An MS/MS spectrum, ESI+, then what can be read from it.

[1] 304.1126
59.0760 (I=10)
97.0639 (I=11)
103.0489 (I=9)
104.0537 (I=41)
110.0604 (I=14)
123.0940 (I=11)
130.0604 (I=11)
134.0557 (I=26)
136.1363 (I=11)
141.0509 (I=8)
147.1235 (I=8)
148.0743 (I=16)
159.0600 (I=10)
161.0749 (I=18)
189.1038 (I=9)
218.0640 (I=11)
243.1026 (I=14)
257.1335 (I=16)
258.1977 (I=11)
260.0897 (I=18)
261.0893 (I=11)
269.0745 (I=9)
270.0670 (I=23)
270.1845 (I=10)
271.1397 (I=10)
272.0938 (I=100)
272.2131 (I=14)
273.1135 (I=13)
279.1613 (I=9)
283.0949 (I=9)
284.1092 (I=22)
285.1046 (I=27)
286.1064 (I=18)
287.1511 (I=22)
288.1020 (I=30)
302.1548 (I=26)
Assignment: Candidate ion formulas, none certain: C15H18N3O2S+ (47% of fragment height). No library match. Retention 7.9 min.

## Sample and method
Species: Bacteria (unidentified marine isolate)
MS platform: micrOTOF-Q II
Study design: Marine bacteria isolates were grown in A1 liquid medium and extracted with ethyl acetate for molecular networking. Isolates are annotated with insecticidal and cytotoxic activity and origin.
Medium: A1 liquid medium
Material: bacterial culture extract
Insecticidal activity class: C
Extract: ethyl acetate
Method: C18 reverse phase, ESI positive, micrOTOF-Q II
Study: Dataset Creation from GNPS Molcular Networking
